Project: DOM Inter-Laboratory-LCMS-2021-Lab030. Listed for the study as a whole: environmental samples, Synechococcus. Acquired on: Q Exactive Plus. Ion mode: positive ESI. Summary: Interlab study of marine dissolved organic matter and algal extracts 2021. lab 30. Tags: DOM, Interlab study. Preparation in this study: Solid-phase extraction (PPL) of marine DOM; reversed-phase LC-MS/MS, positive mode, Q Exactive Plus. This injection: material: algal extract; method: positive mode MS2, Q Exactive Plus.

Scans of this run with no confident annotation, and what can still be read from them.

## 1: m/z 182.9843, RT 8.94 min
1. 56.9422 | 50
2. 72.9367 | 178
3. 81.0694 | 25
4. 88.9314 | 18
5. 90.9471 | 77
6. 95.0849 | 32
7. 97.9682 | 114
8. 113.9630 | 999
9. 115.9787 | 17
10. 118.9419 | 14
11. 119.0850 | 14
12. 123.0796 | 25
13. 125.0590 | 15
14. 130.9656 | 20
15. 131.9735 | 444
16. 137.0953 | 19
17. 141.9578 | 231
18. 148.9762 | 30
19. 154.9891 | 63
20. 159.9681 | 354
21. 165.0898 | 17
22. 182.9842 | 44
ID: Likely inorganic or metal-containing ion.

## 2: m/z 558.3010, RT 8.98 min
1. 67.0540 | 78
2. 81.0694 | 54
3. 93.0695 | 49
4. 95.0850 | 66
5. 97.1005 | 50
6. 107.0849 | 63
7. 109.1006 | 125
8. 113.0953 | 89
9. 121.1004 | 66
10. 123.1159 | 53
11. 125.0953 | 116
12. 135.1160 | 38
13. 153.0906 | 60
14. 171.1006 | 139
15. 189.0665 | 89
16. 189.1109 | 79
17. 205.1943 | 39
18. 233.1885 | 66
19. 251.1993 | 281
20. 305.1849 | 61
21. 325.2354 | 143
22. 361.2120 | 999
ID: Fragments with one fitting formula: 171.1006 C9H15O3+, 153.0906 C9H13O2+, 125.0953 C8H13O+, 123.1159 C9H15+, 121.1004 C9H13+, 113.0953 C7H13O+, 109.1006 C8H13+, 107.0849 C8H11+, 95.0850 C7H11+, 81.0694 C6H9+, 67.0540 C5H7+. Candidate ion formulas, none certain: C24H49NO11P+, score 0.40. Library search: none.

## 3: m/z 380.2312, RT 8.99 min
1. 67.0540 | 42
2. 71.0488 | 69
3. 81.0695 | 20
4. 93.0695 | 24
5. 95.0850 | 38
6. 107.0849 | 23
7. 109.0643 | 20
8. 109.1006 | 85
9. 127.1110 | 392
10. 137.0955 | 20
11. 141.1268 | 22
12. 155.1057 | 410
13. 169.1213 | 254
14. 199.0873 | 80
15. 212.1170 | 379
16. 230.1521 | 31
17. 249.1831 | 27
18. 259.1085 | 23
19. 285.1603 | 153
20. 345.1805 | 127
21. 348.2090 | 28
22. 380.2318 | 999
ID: Candidate ion formulas, none certain: C23H30N3O2+, score 0.69. The first would be C23H29N3O2 as [M+H]+. Under C23H30N3O2+: main product ions: 249.1831 C16H25O2+, 230.1521 C15H20NO+, 212.1170 C13H14N3+, 169.1213 C10H17O2+, 155.1057 C9H15O2+, 141.1268 C9H17O+, 137.0955 C9H13O+, 127.1110 C8H15O+, 109.1006 C8H13+, 109.0643 C7H9O+, 107.0849 C8H11+, 95.0850 C7H11+, 93.0695 C7H9+, 81.0695 C6H9+, 71.0488 C4H7O+, 67.0540 C5H7+. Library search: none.

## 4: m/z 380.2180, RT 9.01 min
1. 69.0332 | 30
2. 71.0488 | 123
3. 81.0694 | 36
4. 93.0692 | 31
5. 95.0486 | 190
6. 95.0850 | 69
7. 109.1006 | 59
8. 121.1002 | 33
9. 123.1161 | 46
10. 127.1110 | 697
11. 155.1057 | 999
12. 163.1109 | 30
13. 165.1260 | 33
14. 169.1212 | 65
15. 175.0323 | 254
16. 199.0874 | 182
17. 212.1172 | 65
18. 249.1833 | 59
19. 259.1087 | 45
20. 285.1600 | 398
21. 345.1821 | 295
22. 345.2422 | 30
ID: Mass differences fit H2O + NH3 to 345.1821. Fragments with one fitting formula: 169.1212 C10H17O2+, 155.1057 C9H15O2+, 127.1110 C8H15O+, 109.1006 C8H13+, 95.0850 C7H11+, 95.0486 C6H7O+, 71.0488 C4H7O+. No formula scored well. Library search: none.

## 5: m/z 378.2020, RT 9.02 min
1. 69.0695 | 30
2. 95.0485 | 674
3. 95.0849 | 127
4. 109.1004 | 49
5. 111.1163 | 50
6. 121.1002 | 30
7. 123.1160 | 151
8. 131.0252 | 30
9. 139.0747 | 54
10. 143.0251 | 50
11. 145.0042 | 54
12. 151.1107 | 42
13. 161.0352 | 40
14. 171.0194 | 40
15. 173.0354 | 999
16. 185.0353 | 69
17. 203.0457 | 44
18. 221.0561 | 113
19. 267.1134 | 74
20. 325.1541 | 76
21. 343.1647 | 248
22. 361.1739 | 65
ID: Mass differences fit H2O + NH3 to 343.1647. Fragments with one fitting formula: 139.0747 C8H11O2+, 123.1160 C9H15+, 95.0849 C7H11+, 95.0485 C6H7O+. Candidate ion formulas, none certain: C17H33NO6P+, score 0.09. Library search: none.

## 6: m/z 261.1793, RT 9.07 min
1. 59.0365 | 362
2. 60.0443 | 78 <C2H6NO+>
3. 69.0695 | 76 <C5H9+ (loss of C7H16N2O4)>
4. 72.0440 | 999 <C3H6NO+ (loss of C9H19NO3)>
5. 81.0694 | 105 <C6H9+ (loss of C6H16N2O4)>
6. 83.0850 | 79 <C6H11+ (loss of C6H14N2O4)>
7. 86.0595 | 396 <C4H8NO+ (loss of C8H17NO3)>
8. 95.0848 | 111 <C7H11+ (loss of C5H14N2O4)>
9. 98.0720 | 354
10. 100.0751 | 176 <C5H10NO+ (loss of C7H15NO3)>
11. 107.0849 | 83 <C8H11+ (loss of C4H14N2O4)>
12. 109.1006 | 155 <C8H13+ (loss of C4H12N2O4)>
13. 114.0906 | 276 <C6H12NO+ (loss of C6H13NO3)>
14. 115.0985 | 146
15. 119.0850 | 68 <C9H11+ (loss of C3H14N2O4)>
16. 121.1006 | 74 <C9H13+ (loss of C3H12N2O4)>
17. 128.1062 | 715 <C7H14NO+ (loss of C5H11NO3)>
18. 142.1219 | 544 <C8H16NO+ (loss of C4H9NO3)>
19. 156.1375 | 132 <C9H18NO+ (loss of C3H7NO3)>
20. 185.1764 | 715
21. 243.1362 | 73
22. 261.1819 | 163 <precursor>
ID: Ion C12H25N2O4+, likely [M+H]+ of C12H24N2O4; structure open.

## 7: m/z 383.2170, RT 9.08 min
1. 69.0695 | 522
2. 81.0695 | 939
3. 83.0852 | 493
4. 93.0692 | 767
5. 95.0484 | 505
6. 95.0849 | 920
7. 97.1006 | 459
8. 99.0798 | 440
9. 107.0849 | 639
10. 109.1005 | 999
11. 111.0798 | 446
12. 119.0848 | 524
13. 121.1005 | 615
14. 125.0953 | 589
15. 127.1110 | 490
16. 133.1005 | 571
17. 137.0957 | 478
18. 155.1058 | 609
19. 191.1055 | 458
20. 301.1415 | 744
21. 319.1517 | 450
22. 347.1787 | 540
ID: Fragments with one fitting formula: 155.1058 C9H15O2+, 137.0957 C9H13O+, 133.1005 C10H13+, 127.1110 C8H15O+, 125.0953 C8H13O+, 121.1005 C9H13+, 119.0848 C9H11+, 111.0798 C7H11O+, 109.1005 C8H13+, 107.0849 C8H11+, 99.0798 C6H11O+, 97.1006 C7H13+, 95.0849 C7H11+, 95.0484 C6H7O+, 93.0692 C7H9+, 83.0852 C6H11+, 81.0695 C6H9+, 69.0695 C5H9+. Candidate ion formulas, none certain: C17H36O7P+, score 0.33; C22H32NaO4+, score 0.09. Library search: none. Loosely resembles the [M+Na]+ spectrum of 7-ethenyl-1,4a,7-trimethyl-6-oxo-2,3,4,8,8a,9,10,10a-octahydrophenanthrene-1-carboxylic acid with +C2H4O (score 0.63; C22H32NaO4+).

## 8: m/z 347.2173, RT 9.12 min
1. 69.0695 | 44 <C5H9+>
2. 81.0694 | 62 <C6H9+>
3. 85.0643 | 25 <C5H9O+>
4. 93.0693 | 51 <C7H9+>
5. 95.0851 | 78 <C7H11+>
6. 105.0691 | 26 <C8H9+>
7. 107.0850 | 57 <C8H11+>
8. 109.0641 | 25 <C7H9O+>
9. 109.1005 | 56 <C8H13+>
10. 119.0849 | 36 <C9H11+>
11. 121.1004 | 54 <C9H13+>
12. 123.0797 | 26 <C8H11O+>
13. 123.1162 | 27 <C9H15+>
14. 125.0950 | 31 <C8H13O+>
15. 129.0173 | 81 <C5H5O4+>
16. 133.1005 | 40 <C10H13+>
17. 137.0451 | 26
18. 137.0955 | 28 <C9H13O+>
19. 145.1002 | 30 <C11H13+>
20. 185.0799 | 35 <C9H13O4+ (loss of C10H19Na)>
21. 329.2097 | 34
22. 347.2173 | 999 <precursor>
ID: Ion C19H32NaO4+, likely [M+Na]+ of C19H32O4; structure open.

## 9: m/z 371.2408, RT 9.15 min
1. 67.0539 | 454 <C5H7+>
2. 69.0695 | 452 <C5H9+>
3. 81.0695 | 724 <C6H9+>
4. 93.0693 | 375 <C7H9+>
5. 95.0850 | 656 <C7H11+>
6. 97.0642 | 504 <C6H9O+>
7. 105.0693 | 344 <C8H9+>
8. 107.0849 | 463 <C8H11+>
9. 109.0641 | 338 <C7H9O+>
10. 109.1005 | 535 <C8H13+>
11. 121.1005 | 514 <C9H13+>
12. 123.0797 | 350 <C8H11O+>
13. 125.0953 | 353 <C8H13O+>
14. 133.1003 | 433 <C10H13+>
15. 147.1160 | 722 <C11H15+>
16. 165.1267 | 503 <C11H17O+>
17. 237.1835 | 486 <C15H25O2+ (loss of C5H10O4)>
18. 279.1940 | 625 <C17H27O3+ (loss of C3H8O3)>
19. 289.1781 | 838 <C18H25O3+ (loss of C2H10O3)>
20. 307.2219 | 988
21. 333.2012 | 999
22. 335.2168 | 443
ID: Ion C20H35O6+, likely [M+H]+ of C20H34O6; structure open.

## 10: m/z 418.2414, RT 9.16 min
1. 55.0542 | 31
2. 57.0335 | 68 <C3H5O+>
3. 83.0850 | 42 <C6H11+>
4. 97.1006 | 138 <C7H13+>
5. 107.0849 | 70 <C8H11+>
6. 109.1004 | 29
7. 111.0434 | 100 <C6H7O2+>
8. 121.0641 | 37
9. 125.0954 | 254 <C8H13O+>
10. 135.0797 | 56 <C9H11O+>
11. 136.0612 | 29
12. 139.0746 | 241 <C8H11O2+>
13. 143.0695 | 37
14. 149.0591 | 26
15. 153.0902 | 57 <C9H13O2+>
16. 167.0693 | 191 <C9H11O3+>
17. 181.0848 | 999 <C10H13O3+>
18. 181.1178 | 27
19. 191.1059 | 30
20. 199.0953 | 72 <C10H15O4+>
21. 203.1266 | 332 <C10H19O4+>
22. 227.1263 | 56 <C12H19O4+ (loss of C8H17NO4)>
ID: Ion C20H36NO8+, likely [M+NH4]+ of C20H32O8; structure open.

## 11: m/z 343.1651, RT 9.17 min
1. 67.0539 | 125 <C5H7+>
2. 81.0694 | 230 <C6H9+>
3. 83.0486 | 340 <C5H7O+>
4. 87.0435 | 825 <C4H7O2+>
5. 93.0694 | 132 <C7H9+>
6. 95.0850 | 281 <C7H11+>
7. 107.0849 | 179 <C8H11+>
8. 109.1006 | 208 <C8H13+>
9. 119.0848 | 135 <C9H11+>
10. 121.1003 | 174 <C9H13+>
11. 125.0953 | 149 <C8H13O+>
12. 147.1159 | 139 <C11H15+ (loss of C8H13KO3)>
13. 161.0354 | 999 <C8H10KO+ (loss of C11H18O2)>
14. 161.1316 | 140 <C12H17+ (loss of C7H11KO3)>
15. 165.1264 | 740 <C11H17O+ (loss of C8H11KO2)>
16. 207.1369 | 176 <C13H19O2+ (loss of C6H9KO)>
17. 239.1182 | 907 <C15H20K+ (loss of C4H8O3)>
18. 240.2306 | 234
19. 275.1984 | 124 <C18H27O2+ (loss of CHKO)>
20. 307.1454 | 135
21. 325.1527 | 125
22. 343.1664 | 900 <precursor>
ID: Ion formula probably C19H28KO3+. Another ion of the same compound would help confirm this.

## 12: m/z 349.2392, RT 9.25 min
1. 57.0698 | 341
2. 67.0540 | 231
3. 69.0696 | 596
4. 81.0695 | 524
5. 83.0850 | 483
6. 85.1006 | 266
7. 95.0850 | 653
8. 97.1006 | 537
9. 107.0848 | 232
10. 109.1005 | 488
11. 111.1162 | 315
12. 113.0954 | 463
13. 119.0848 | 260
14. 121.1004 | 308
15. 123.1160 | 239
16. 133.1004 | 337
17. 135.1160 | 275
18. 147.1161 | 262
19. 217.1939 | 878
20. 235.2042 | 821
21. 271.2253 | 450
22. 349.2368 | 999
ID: Candidate ion formulas, none certain: C18H37O4S+, score 0.62. The first would be C18H36O4S as [M+H]+. Under C18H37O4S+: assigned ions: 271.2253 C16H31O3+, 235.2042 C16H27O+, 217.1939 C16H25+, 147.1161 C11H15+, 135.1160 C10H15+, 133.1004 C10H13+, 123.1160 C9H15+, 121.1004 C9H13+, 119.0848 C9H11+, 113.0954 C7H13O+, 111.1162 C8H15+, 109.1005 C8H13+, 107.0848 C8H11+, 97.1006 C7H13+, 95.0850 C7H11+, 85.1006 C6H13+, 83.0850 C6H11+, 81.0695 C6H9+, 69.0696 C5H9+, 67.0540 C5H7+, 57.0698 C4H9+. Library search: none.

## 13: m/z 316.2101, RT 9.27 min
1. 71.0487 | 88 <C4H7O+>
2. 81.0694 | 65 <C6H9+>
3. 95.0849 | 83 <C7H11+>
4. 109.1006 | 114 <C8H13+>
5. 111.0797 | 126 <C7H11O+>
6. 121.1004 | 61 <C9H13+ (loss of C7H17NO5)>
7. 123.0433 | 236 <C7H7O2+ (loss of C9H23NO3)>
8. 123.1159 | 74 <C9H15+ (loss of C7H15NO5)>
9. 135.1161 | 78 <C10H15+ (loss of C6H15NO5)>
10. 161.1314 | 144 <C12H17+ (loss of C4H13NO5)>
11. 189.1107 | 102 <C9H17O4+ (loss of C7H13NO)>
12. 189.1264 | 143 <C13H17O+ (loss of C3H13NO4)>
13. 203.1783 | 257 <C15H23+ (loss of CH7NO5)>
14. 207.1366 | 90 <C13H19O2+ (loss of C3H11NO3)>
15. 221.1885 | 112 <C15H25O+ (loss of CH5NO4)>
16. 235.1314 | 373 <C14H19O3+ (loss of C2H11NO2)>
17. 249.1833 | 119
18. 253.1419 | 999 <C14H21O4+ (loss of C2H9NO)>
19. 256.1679 | 91
20. 267.1576 | 184 <C15H23O4+ (loss of CH7NO)>
21. 267.1936 | 78
22. 281.2094 | 82
ID: Ion C16H30NO5+, likely [M+NH4]+ of C16H26O5; structure open.

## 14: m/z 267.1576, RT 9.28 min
1. 71.0851 | 250 <C5H11+ (loss of C10H12O4)>
2. 81.0694 | 235 <C6H9+ (loss of C9H14O4)>
3. 93.0693 | 194 <C7H9+ (loss of C8H14O4)>
4. 95.0849 | 262 <C7H11+ (loss of C8H12O4)>
5. 99.0798 | 309 <C6H11O+ (loss of C9H12O3)>
6. 107.0849 | 229 <C8H11+ (loss of C7H12O4)>
7. 109.1006 | 245 <C8H13+ (loss of C7H10O4)>
8. 119.0848 | 152 <C9H11+ (loss of C6H12O4)>
9. 121.1004 | 154 <C9H13+ (loss of C6H10O4)>
10. 123.0433 | 978 <C7H7O2+ (loss of C8H16O2)>
11. 133.1004 | 247 <C10H13+ (loss of C5H10O4)>
12. 147.0795 | 149 <C10H11O+ (loss of C5H12O3)>
13. 147.1160 | 145 <C11H15+ (loss of C4H8O4)>
14. 151.1109 | 214 <C10H15O+ (loss of C5H8O3)>
15. 161.1315 | 360 <C12H17+ (loss of C3H6O4)>
16. 171.1157 | 135 <C13H15+ (loss of C2H8O4)>
17. 189.1263 | 323 <C13H17O+ (loss of C2H6O3)>
18. 207.1368 | 198 <C13H19O2+ (loss of C2H4O2)>
19. 225.1260 | 150
20. 235.1314 | 419 <C14H19O3+ (loss of CH4O)>
21. 249.1840 | 277
22. 253.1419 | 999 <C14H21O4+ (loss of CH2)>
ID: Ion C15H23O4+, likely [M+H]+ of C15H22O4; structure open.

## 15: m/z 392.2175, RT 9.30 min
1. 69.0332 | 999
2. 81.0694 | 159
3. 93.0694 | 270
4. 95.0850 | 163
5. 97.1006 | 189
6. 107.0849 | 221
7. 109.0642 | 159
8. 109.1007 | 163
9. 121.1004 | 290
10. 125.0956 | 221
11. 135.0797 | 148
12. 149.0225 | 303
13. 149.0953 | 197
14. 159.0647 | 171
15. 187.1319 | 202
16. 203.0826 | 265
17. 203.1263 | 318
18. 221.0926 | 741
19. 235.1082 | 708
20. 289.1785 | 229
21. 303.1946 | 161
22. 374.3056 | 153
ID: Fragments with one fitting formula: 159.0647 C7H11O4+, 149.0953 C10H13O+, 135.0797 C9H11O+, 125.0956 C8H13O+, 121.1004 C9H13+, 109.1007 C8H13+, 109.0642 C7H9O+, 107.0849 C8H11+, 97.1006 C7H13+, 95.0850 C7H11+, 93.0694 C7H9+, 81.0694 C6H9+, 69.0332 C4H5O+. Candidate ion formulas, none certain: C18H35NO6P+, score 0.25. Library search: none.

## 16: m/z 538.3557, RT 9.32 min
1. 67.0539 | 190 <C5H7+>
2. 69.0695 | 131 <C5H9+>
3. 73.0280 | 117 <C3H5O2+>
4. 81.0694 | 346 <C6H9+>
5. 83.0850 | 129 <C6H11+>
6. 93.0693 | 121 <C7H9+>
7. 95.0850 | 402 <C7H11+>
8. 109.0278 | 131 <C6H5O2+>
9. 109.1005 | 248 <C8H13+>
10. 121.1005 | 247 <C9H13+>
11. 123.1161 | 185 <C9H15+>
12. 133.1004 | 114 <C10H13+>
13. 135.1159 | 213 <C10H15+>
14. 137.1318 | 142 <C10H17+>
15. 151.1472 | 178 <C11H19+>
16. 161.1313 | 147 <C12H17+>
17. 217.1938 | 906 <C16H25+>
18. 235.2042 | 999 <C16H27O+>
19. 237.2197 | 115 <C16H29O+>
20. 238.2231 | 119
21. 309.2405 | 259
22. 327.2509 | 226 <C19H35O4+>
ID: Ion C26H52NO10+, likely [M+NH4]+ of C26H48O10; structure open.

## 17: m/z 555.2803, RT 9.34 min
1. 57.0699 | 89 <C4H9+>
2. 67.0539 | 108 <C5H7+>
3. 69.0695 | 159 <C5H9+>
4. 81.0694 | 274 <C6H9+>
5. 83.0850 | 197 <C6H11+>
6. 93.0694 | 102 <C7H9+>
7. 95.0849 | 207 <C7H11+>
8. 97.1006 | 182 <C7H13+>
9. 107.0848 | 120 <C8H11+>
10. 109.1005 | 135 <C8H13+>
11. 121.1004 | 410 <C9H13+>
12. 123.1161 | 175 <C9H15+>
13. 135.1160 | 366 <C10H15+>
14. 137.1319 | 116 <C10H17+>
15. 149.1316 | 151 <C11H17+>
16. 163.1469 | 88 <C12H19+>
17. 219.2093 | 624 <C16H27+>
18. 237.2198 | 999 <C16H29O+>
19. 255.2299 | 165 <C16H31O2+>
20. 311.2560 | 729 <C19H35O3+>
21. 329.2675 | 158 <C19H37O4+>
22. 393.2576 | 124
ID: Ion C25H47O11S+, likely [M+H]+ of C25H46O11S; structure open.

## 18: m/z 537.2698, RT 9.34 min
1. 67.0540 | 182 <C5H7+>
2. 69.0696 | 230 <C5H9+>
3. 73.0280 | 318 <C3H5O2+>
4. 81.0694 | 321 <C6H9+>
5. 83.0850 | 242 <C6H11+>
6. 85.0279 | 225 <C4H5O2+>
7. 93.0694 | 156 <C7H9+>
8. 95.0849 | 283 <C7H11+>
9. 97.1008 | 210 <C7H13+>
10. 109.0278 | 439 <C6H5O2+>
11. 109.1007 | 197 <C8H13+>
12. 111.0434 | 374 <C6H7O2+>
13. 121.1004 | 320 <C9H13+>
14. 123.1161 | 149 <C9H15+>
15. 127.0383 | 270 <C6H7O3+>
16. 132.9947 | 190 <C4H5O3S+>
17. 135.1161 | 289 <C10H15+>
18. 190.9998 | 299 <C6H7O5S+>
19. 219.2094 | 274 <C16H27+>
20. 237.2200 | 541 <C16H29O+>
21. 311.2564 | 329 <C19H35O3+>
22. 537.2726 | 999 <precursor>
ID: Ion formula probably C25H45O10S+. Another ion of the same compound would help confirm this.

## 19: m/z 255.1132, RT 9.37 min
1. 57.0698 | 34 <C4H9+ (loss of C10H11ClO2)>
2. 69.0696 | 30 <C5H9+ (loss of C9H11ClO2)>
3. 81.0694 | 34 <C6H9+ (loss of C8H11ClO2)>
4. 93.0693 | 22 <C7H9+ (loss of C7H11ClO2)>
5. 95.0850 | 36 <C7H11+ (loss of C7H9ClO2)>
6. 107.0849 | 36 <C8H11+ (loss of C6H9ClO2)>
7. 109.1006 | 29 <C8H13+ (loss of C6H7ClO2)>
8. 113.0953 | 21 <C7H13O+ (loss of C7H7ClO)>
9. 118.9887 | 28 <C4H4ClO2+ (loss of C10H16)>
10. 121.1004 | 118 <C9H13+ (loss of C5H7ClO2)>
11. 135.1158 | 29 <C10H15+ (loss of C4H5ClO2)>
12. 159.1158 | 97 <C12H15+ (loss of C2H5ClO2)>
13. 160.1237 | 86 <C12H16+•>
14. 167.0612 | 111 <C10H12Cl+ (loss of C4H8O2)>
15. 177.1264 | 20 <C12H17O+ (loss of C2H3ClO)>
16. 185.0353 | 64 <C9H10ClO2+ (loss of C5H10)>
17. 195.0924 | 412 <C12H16Cl+ (loss of C2H4O2)>
18. 201.1263 | 22 <C14H17O+ (loss of H3ClO)>
19. 219.1368 | 47 <C14H19O2+ (loss of HCl)>
20. 237.1023 | 21 <C14H18ClO+ (loss of H2O)>
21. 237.1834 | 40
22. 255.1132 | 999 <precursor>
ID: Ion formula probably C14H20ClO2+.

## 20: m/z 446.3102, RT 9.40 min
1. 69.0695 | 11
2. 81.0694 | 12
3. 83.0851 | 20
4. 95.0850 | 17
5. 107.0847 | 10
6. 109.1007 | 10
7. 121.1004 | 14
8. 135.1161 | 12
9. 136.0611 | 999 <C5H6N5+>
10. 164.0921 | 100 <C7H10N5+>
11. 233.2250 | 18
12. 259.1526 | 28
13. 279.2299 | 13
14. 414.2843 | 11
15. 446.3102 | 427 <precursor>
ID: Ion formula probably C24H40N5O3+.
Chance of each structure for C24H39N5O3 [M+H]+: COC(=O)CCCCCCCCCCCCCCCCC(=O)Nc1ncnc2nc[nH]c12 (in silico), p=0.11 | not listed, p=0.89

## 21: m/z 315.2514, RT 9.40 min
1. 57.0698 | 461 <C4H9+>
2. 67.0540 | 607 <C5H7+>
3. 69.0696 | 296 <C5H9+>
4. 81.0694 | 825 <C6H9+>
5. 83.0850 | 272 <C6H11+>
6. 85.1006 | 459 <C6H13+>
7. 93.0693 | 319 <C7H9+>
8. 95.0850 | 809 <C7H11+>
9. 97.1007 | 300 <C7H13+>
10. 107.0848 | 298 <C8H11+>
11. 109.1006 | 615 <C8H13+>
12. 113.0954 | 775 <C7H13O+>
13. 121.1004 | 333 <C9H13+ (loss of C9H22O4)>
14. 123.1160 | 260 <C9H15+ (loss of C9H20O4)>
15. 125.0954 | 329 <C8H13O+ (loss of C10H22O3)>
16. 127.1109 | 452 <C8H15O+ (loss of C10H20O3)>
17. 133.1004 | 411 <C10H13+ (loss of C8H22O4)>
18. 135.1160 | 385 <C10H15+ (loss of C8H20O4)>
19. 149.1316 | 209 <C11H17+ (loss of C7H18O4)>
20. 189.1116 | 234 <C9H17O4+ (loss of C9H18)>
21. 261.2197 | 205 <C18H29O+ (loss of 3 H2O)>
22. 279.2302 | 999 <C18H31O2+ (loss of 2 H2O)>
ID: Ion C18H35O4+, likely [M+H]+ of C18H34O4; structure open.

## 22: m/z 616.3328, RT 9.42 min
1. 57.0335 | 322 <C3H5O+>
2. 61.0283 | 52 <C2H5O2+>
3. 69.0696 | 52 <C5H9+>
4. 75.0437 | 97 <C3H7O2+>
5. 81.0693 | 89 <C6H9+>
6. 83.0852 | 63 <C6H11+>
7. 93.0541 | 267 <C3H9O3+>
8. 95.0849 | 133 <C7H11+>
9. 97.1006 | 46 <C7H13+>
10. 109.0275 | 61 <C6H5O2+>
11. 109.1006 | 96 <C8H13+>
12. 111.0438 | 43 <C6H7O2+>
13. 117.0539 | 999 <C5H9O3+>
14. 123.1161 | 64 <C9H15+>
15. 127.0386 | 90 <C6H7O3+>
16. 133.1004 | 46 <C10H13+>
17. 190.9998 | 123 <C6H7O5S+>
18. 245.2242 | 109 <C18H29+>
19. 263.2357 | 131 <C18H31O+>
20. 343.0674 | 426 <C11H19O10S+>
21. 355.2821 | 771 <C21H39O4+>
22. 581.2985 | 105
ID: Probably SQDG 18:0, C27H50O12S, as [M+NH4]+.
